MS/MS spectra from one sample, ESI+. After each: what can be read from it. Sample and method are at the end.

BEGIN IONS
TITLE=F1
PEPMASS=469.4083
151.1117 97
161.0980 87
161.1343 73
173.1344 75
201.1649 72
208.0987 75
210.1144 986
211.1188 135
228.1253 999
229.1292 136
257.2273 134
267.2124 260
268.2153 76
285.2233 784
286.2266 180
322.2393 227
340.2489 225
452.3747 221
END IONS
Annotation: Best ion formula, uncertain: C32H53O2+. Another ion of the same compound would help confirm this. Some main peaks are unassigned, so the spectrum may be mixed. RT 788 s.

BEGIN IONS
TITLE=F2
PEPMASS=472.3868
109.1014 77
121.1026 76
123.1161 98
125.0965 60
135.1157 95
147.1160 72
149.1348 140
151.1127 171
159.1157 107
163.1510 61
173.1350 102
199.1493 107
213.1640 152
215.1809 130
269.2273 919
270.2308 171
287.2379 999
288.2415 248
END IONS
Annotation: Low-mass fragments fit 121.1026 C9H13+, 109.1014 C8H13+. Formula: undetermined. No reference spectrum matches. RT 828 s.

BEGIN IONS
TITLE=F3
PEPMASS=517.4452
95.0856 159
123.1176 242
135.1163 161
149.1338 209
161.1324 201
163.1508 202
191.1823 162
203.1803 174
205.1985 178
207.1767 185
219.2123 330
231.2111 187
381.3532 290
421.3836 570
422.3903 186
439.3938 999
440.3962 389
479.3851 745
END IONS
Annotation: Neutral losses: C6H6 to 439.3938. Low-mass fragments fit 149.1338 C11H17+, 123.1176 C9H15+. Formula: undetermined. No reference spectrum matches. RT 850 s.

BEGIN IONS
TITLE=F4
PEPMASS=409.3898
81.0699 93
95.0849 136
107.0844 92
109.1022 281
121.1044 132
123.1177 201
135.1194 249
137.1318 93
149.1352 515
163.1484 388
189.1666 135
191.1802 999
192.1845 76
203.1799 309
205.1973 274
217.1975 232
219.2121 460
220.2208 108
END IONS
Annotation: Low-mass fragments fit 163.1484 C12H19+, 123.1177 C9H15+, 109.1022 C8H13+. Formula: undetermined. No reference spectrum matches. RT 865 s.

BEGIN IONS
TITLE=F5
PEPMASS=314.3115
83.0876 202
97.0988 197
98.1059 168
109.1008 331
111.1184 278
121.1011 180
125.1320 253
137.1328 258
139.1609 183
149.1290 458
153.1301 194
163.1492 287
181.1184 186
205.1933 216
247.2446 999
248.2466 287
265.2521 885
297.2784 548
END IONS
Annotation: Low-mass fragments fit 111.1184 C8H15+. Formula: undetermined. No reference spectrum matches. RT 816 s.

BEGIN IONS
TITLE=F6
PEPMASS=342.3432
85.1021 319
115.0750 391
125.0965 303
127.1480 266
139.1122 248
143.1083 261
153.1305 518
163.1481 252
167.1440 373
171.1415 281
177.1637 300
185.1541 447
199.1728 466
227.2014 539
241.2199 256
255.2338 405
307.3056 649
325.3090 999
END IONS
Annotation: Neutral losses: H2O + NH3 to 307.3056. Low-mass fragments fit 127.1480 C9H19+, 85.1021 C6H13+. Formula: undetermined. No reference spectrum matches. RT 761 s.

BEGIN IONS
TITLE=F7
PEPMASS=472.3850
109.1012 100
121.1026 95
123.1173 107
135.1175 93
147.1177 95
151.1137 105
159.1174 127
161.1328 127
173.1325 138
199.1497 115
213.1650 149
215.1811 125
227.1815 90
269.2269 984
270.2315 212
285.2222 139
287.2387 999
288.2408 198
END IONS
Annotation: Low-mass fragments fit 135.1175 C10H15+, 123.1173 C9H15+, 121.1026 C9H13+. Ranked ion formulas (unconfirmed): C29H50N3O2+ 0.39. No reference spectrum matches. RT 805 s.

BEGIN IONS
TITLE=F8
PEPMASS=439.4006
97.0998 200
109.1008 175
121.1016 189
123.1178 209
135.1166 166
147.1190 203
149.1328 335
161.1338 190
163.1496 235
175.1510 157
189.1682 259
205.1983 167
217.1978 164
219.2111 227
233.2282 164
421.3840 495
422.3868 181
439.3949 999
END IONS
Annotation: Low-mass fragments fit 163.1496 C12H19+, 149.1328 C11H17+, 123.1178 C9H15+, 121.1016 C9H13+, 97.0998 C7H13+. Formula: undetermined. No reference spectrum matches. RT 846 s.

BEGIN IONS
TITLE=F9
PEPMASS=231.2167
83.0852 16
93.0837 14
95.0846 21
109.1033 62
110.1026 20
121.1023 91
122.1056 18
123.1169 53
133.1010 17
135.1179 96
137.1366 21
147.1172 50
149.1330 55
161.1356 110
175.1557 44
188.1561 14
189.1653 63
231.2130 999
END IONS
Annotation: Neutral losses: C4H8 to 175.1557. Formula: undetermined. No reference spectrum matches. RT 764 s.

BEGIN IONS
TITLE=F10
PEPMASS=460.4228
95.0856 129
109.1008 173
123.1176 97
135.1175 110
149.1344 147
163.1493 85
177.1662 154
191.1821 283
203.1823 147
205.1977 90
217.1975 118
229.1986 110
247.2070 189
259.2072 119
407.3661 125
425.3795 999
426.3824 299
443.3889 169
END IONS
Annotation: Low-mass fragments fit 163.1493 C12H19+, 135.1175 C10H15+, 123.1176 C9H15+. Formula: undetermined. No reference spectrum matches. RT 762 s.

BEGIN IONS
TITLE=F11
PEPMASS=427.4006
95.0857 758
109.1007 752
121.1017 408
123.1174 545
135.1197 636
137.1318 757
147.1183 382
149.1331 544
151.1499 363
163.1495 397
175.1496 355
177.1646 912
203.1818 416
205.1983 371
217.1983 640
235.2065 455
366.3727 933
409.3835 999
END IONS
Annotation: Low-mass fragments fit 163.1495 C12H19+, 149.1331 C11H17+, 123.1174 C9H15+, 121.1017 C9H13+. Formula: undetermined. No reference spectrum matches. RT 870 s.

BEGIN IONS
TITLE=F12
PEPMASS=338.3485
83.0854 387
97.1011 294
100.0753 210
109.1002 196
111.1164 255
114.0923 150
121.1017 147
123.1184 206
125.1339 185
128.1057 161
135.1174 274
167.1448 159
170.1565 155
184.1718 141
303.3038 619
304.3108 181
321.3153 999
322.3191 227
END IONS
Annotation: Low-mass fragments fit 135.1174 C10H15+, 125.1339 C9H17+, 123.1184 C9H15+, 121.1017 C9H13+, 111.1164 C8H15+, 97.1011 C7H13+, 83.0854 C6H11+. Formula: undetermined. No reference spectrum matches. RT 753 s.

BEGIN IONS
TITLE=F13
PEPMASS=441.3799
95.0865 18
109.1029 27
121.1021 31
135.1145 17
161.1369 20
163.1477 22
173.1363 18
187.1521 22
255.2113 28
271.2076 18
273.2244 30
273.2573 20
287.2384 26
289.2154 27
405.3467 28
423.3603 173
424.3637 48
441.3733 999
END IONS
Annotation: Low-mass fragments fit 121.1021 C9H13+, 95.0865 C7H11+. Formula: undetermined. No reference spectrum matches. RT 800 s.

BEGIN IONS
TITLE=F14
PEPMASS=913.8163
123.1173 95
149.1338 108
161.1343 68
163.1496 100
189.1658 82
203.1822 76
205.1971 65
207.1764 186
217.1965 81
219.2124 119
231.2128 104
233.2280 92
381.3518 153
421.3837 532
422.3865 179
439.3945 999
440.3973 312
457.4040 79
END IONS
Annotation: Low-mass fragments fit 163.1496 C12H19+, 149.1338 C11H17+, 123.1173 C9H15+. Formula: undetermined. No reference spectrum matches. RT 851 s.

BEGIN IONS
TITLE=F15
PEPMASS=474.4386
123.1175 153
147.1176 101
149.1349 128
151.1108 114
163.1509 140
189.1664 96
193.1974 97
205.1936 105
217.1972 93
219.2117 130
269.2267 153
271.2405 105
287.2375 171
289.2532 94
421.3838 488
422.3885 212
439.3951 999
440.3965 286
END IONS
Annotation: Low-mass fragments fit 123.1175 C9H15+. Formula: undetermined. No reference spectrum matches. RT 846 s.

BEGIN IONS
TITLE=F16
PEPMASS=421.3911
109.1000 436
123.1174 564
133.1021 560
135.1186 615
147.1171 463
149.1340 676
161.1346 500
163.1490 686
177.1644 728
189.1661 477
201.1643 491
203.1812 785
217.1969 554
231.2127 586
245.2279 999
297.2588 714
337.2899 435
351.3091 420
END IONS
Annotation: Low-mass fragments fit 163.1490 C12H19+, 149.1340 C11H17+, 123.1174 C9H15+. Ranked ion formulas (unconfirmed): C28H53S+ 0.08. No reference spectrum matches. RT 847 s.

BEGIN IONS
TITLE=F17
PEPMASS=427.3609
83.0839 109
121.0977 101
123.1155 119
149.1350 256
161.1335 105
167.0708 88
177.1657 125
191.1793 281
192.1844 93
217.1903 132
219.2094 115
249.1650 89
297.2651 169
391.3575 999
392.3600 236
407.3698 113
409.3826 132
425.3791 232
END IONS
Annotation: The ion is C29H47O2+. A better scan would help confirm this. RT 781 s.

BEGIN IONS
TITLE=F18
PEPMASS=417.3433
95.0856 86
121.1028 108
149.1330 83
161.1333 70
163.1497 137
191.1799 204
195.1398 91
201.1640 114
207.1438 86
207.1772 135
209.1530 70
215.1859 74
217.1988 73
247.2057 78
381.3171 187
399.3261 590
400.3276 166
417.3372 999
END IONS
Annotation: Low-mass fragments fit 163.1497 C12H19+, 149.1330 C11H17+, 121.1028 C9H13+. Formula: undetermined. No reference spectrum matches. RT 795 s.

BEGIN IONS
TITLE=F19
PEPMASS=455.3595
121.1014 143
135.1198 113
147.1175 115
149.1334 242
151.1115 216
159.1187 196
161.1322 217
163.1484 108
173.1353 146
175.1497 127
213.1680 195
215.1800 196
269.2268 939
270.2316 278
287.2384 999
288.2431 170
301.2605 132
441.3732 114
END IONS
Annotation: Low-mass fragments fit 163.1484 C12H19+, 149.1334 C11H17+, 121.1014 C9H13+. Formula: undetermined. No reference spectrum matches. RT 827 s.

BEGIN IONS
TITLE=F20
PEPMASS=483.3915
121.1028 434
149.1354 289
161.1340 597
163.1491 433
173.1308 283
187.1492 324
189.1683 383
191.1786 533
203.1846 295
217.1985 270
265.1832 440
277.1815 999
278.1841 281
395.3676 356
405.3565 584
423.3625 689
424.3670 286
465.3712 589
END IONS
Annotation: Best ion formula, uncertain: C31H51N2O2+. Another ion of the same compound would help confirm this. (p = 0.80). RT 870 s.
Fragment ions: 121.1028: C9H13+ | 161.1340: C12H17+ | 163.1491: C12H19+ | 173.1308: C13H17+ | 187.1492: C14H19+ | 191.1786: C14H23+ | 395.3676: C29H47+ loss of C2H4N2O2 | 423.3625: C30H47O+ loss of CH4N2O

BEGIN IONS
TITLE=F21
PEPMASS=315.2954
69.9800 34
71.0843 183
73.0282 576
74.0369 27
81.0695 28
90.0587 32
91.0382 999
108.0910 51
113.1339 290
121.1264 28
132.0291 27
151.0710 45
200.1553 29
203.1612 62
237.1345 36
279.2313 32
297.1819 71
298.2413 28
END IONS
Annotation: Low-mass fragments fit 113.1339 C8H17+, 91.0382 C3H7O3+, 73.0282 C3H5O2+, 71.0843 C5H11+. Formula: undetermined. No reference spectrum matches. RT 752 s.

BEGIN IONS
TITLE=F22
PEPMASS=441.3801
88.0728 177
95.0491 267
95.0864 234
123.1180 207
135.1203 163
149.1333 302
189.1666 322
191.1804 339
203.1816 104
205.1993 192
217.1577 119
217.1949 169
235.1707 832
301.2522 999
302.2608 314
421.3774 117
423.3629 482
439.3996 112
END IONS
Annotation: Low-mass fragments fit 149.1333 C11H17+, 123.1180 C9H15+, 95.0864 C7H11+. Formula: undetermined. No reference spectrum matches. RT 831 s.

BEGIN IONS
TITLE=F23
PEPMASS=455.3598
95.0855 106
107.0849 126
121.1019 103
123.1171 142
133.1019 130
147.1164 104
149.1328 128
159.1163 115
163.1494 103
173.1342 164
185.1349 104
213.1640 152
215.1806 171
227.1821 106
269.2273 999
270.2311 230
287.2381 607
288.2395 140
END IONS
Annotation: Low-mass fragments fit 163.1494 C12H19+, 149.1328 C11H17+, 123.1171 C9H15+, 121.1019 C9H13+. Formula: undetermined. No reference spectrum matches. RT 805 s.

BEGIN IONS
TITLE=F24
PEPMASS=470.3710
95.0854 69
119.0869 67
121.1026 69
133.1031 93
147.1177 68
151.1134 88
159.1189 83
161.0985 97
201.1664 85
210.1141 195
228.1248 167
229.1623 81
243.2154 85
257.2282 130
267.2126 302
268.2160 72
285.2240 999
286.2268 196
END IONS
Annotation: Best ion formula, uncertain: C31H49O3+. The selected precursor is its M+1 isotope peak. (p = 0.53). RT 790 s.

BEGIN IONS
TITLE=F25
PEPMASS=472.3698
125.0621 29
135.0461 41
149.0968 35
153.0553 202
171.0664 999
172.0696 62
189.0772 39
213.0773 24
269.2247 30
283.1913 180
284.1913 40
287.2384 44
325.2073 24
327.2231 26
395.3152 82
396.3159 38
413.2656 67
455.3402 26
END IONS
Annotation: Best ion formula, uncertain: C26H50NO6+. (p = 0.69). RT 771 s.
Fragment ions: 153.0553: C8H9O3+ | 171.0664: C8H11O4+ | 283.1913: C16H27O4+ loss of C10H23NO2 | 395.3152: C24H43O4+ loss of C2H7NO2

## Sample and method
Organism: Euphorbia myrsinites
Instrument: Maxis II q-TOF
Study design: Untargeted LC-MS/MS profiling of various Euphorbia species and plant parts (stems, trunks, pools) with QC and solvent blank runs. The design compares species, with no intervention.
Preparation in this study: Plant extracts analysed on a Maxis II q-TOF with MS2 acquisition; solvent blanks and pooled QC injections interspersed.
Material: stem
Dataset: Various plant parts
